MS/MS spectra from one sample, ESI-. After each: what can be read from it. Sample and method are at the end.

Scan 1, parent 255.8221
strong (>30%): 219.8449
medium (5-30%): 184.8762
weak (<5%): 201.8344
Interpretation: Likely inorganic or metal-containing ion. Eluted at 5.6 min. Energy setting: 35.

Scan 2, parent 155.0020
strong (>30%): 59.0135 [C2H3O2- (loss of CH4O3S)]
Interpretation: Tentative composition C3H7O5S-. This spectrum alone may not be enough to confirm it. Eluted at 5.6 min. Energy setting: 35.
Ranked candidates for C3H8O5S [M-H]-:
LLQ, O=S(=O)(O)CC(O)CO (45%)
2,2-dihydroxypropane-1-sulfonic acid, CC(O)(O)CS(=O)(=O)O (3%)
something else (52%)

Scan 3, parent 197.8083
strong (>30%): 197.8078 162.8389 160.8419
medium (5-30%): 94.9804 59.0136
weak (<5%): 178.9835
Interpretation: Likely inorganic or metal-containing ion. Eluted at 5.6 min. Energy setting: 35.

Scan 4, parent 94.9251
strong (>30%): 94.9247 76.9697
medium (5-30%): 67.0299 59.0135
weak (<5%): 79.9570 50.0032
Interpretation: Likely inorganic or metal-containing ion. Eluted at 5.7 min. Energy setting: 35.

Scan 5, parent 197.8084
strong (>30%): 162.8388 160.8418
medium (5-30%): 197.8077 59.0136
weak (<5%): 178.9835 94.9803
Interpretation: Likely inorganic or metal-containing ion. Eluted at 5.6 min. Energy setting: 35.

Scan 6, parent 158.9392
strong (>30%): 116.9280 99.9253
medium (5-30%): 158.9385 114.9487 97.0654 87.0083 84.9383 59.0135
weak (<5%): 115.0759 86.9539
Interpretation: Likely inorganic or metal-containing ion. Eluted at 5.6 min. Energy setting: 35.

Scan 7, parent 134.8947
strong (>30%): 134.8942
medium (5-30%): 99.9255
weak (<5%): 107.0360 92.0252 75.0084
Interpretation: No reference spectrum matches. No confident formula. Eluted at 5.6 min. Energy setting: 35.

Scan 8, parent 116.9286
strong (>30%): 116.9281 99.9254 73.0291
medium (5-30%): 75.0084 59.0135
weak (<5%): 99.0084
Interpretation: Likely inorganic or metal-containing ion. A better scan would help confirm this. Eluted at 5.7 min. Energy setting: 35.

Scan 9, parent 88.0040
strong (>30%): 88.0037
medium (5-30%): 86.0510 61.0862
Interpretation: Tentative composition C2H2NO3-. Eluted at 5.7 min. Energy setting: 35.

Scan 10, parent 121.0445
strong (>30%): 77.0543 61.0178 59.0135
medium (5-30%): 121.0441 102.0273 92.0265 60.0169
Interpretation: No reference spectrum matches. No confident formula. Mass differences fit CO2 to 77.0543. Eluted at 5.7 min. Energy setting: 35.

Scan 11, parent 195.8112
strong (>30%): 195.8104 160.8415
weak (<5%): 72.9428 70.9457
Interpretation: Likely inorganic or metal-containing ion. Eluted at 5.6 min. Energy setting: 35.

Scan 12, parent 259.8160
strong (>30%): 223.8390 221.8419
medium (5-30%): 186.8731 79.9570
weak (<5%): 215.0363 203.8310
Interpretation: Likely inorganic or metal-containing ion. Eluted at 5.7 min. Energy setting: 35.

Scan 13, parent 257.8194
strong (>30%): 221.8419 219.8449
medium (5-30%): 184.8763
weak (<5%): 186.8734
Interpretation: Likely inorganic or metal-containing ion. Eluted at 5.6 min. Energy setting: 35.

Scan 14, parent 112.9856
strong (>30%): 68.9954 [CF3- (loss of CO2)]
weak (<5%): 112.9851 [C2F3O2- (precursor)]
Interpretation: Likely Trifluoroacetic acid, O=C(O)C(F)(F)F (C2HF3O2, [M-H]-). Likely class: Carboxylic acids and derivatives. A better scan would help confirm this. Eluted at 5.7 min. Energy setting: 35.
Ranked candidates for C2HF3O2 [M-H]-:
Trifluoroacetic acid, O=C(O)C(F)(F)F (77%)
something else (23%)

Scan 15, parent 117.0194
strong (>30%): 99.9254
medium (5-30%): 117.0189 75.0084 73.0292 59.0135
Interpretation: [M-H]- of C4H6O4; best candidate, uncertain: Succinic acid, O=C(O)CCC(=O)O. The spectrum may be mixed. Eluted at 5.7 min. Energy setting: 35.

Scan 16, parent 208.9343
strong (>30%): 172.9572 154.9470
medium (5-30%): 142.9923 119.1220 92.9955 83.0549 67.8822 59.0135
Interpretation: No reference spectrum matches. No confident formula. Mass differences fit HCl to 172.9572. Eluted at 5.6 min. Energy setting: 35.

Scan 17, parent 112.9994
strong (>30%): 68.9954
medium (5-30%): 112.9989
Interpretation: Tentative composition C3HN2O3-. A better scan would help confirm this. Much of the strong signal is not assigned to this ion. The spectrum may be mixed. Eluted at 5.7 min. Energy setting: 35.

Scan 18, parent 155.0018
strong (>30%): 59.0135 [C2H3O2- (loss of CH4O3S)]
Interpretation: Tentative composition C3H7O5S-. This spectrum alone may not be enough to confirm it. Eluted at 5.7 min. Energy setting: 35.
Ranked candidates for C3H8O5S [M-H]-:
LLQ, O=S(=O)(O)CC(O)CO (45%)
2,2-dihydroxypropane-1-sulfonic acid, CC(O)(O)CS(=O)(=O)O (3%)
something else (52%)

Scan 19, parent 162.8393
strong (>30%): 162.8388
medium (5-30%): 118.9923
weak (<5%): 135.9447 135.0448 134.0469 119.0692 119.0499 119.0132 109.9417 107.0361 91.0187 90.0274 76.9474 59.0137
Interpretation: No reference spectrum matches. No confident formula. Eluted at 5.7 min. Energy setting: 35.

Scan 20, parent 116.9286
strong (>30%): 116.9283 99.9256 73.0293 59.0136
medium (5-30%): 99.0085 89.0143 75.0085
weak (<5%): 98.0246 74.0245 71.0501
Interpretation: Likely inorganic or metal-containing ion. A better scan would help confirm this. The spectrum may be mixed. Eluted at 5.6 min. Energy setting: 35.

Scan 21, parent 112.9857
strong (>30%): 68.9955 [CF3- (loss of CO2)]
weak (<5%): 112.9853 [C2F3O2- (precursor)]
Interpretation: Likely Trifluoroacetic acid, O=C(O)C(F)(F)F (C2HF3O2, [M-H]-). Likely class: Carboxylic acids and derivatives. A better scan would help confirm this. Eluted at 5.6 min. Energy setting: 35.
Ranked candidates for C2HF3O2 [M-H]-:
Trifluoroacetic acid, O=C(O)C(F)(F)F (77%)
something else (23%)

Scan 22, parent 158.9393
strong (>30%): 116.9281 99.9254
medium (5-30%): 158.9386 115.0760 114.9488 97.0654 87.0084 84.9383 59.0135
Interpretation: Likely inorganic or metal-containing ion. Eluted at 5.6 min. Energy setting: 35.

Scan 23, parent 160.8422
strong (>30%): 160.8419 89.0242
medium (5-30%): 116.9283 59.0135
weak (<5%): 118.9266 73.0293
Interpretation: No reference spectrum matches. No confident formula. Eluted at 5.6 min. Energy setting: 35.

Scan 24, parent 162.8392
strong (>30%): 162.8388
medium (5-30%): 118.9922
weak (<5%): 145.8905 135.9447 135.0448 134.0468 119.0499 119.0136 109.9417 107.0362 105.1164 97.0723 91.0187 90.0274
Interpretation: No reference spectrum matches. No confident formula. Eluted at 5.6 min. Energy setting: 35.

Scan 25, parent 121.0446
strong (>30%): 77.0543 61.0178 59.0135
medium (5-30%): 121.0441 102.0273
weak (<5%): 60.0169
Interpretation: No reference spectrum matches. No confident formula. Mass differences fit CO2 to 77.0543. Eluted at 5.6 min. Energy setting: 35.

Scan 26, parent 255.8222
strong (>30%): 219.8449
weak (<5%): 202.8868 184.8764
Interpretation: Likely inorganic or metal-containing ion. Eluted at 5.7 min. Energy setting: 35.

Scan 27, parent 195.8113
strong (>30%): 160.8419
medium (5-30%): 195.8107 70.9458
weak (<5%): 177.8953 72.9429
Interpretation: Likely inorganic or metal-containing ion. Eluted at 5.6 min. Energy setting: 35.

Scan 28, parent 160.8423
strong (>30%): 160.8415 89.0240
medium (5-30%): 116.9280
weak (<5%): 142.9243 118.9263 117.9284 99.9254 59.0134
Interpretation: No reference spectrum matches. No confident formula. Eluted at 5.7 min. Energy setting: 35.

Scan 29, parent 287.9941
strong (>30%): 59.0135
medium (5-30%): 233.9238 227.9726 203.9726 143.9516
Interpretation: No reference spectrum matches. Tentative formulas, best first: C8H8N3O5P2- (score 0.30, explains 71%). Low-mass fragments fit 59.0135 C2H3O2-. Eluted at 5.7 min. Energy setting: 35.

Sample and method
Species: Homo sapiens
Acquired on: Thermo Orbitrap Fusion Lumos Tribrid
Clinical group: leukemia
Method: HILIC negative mode
Material: pre-infusion CD19 CAR-T cells
This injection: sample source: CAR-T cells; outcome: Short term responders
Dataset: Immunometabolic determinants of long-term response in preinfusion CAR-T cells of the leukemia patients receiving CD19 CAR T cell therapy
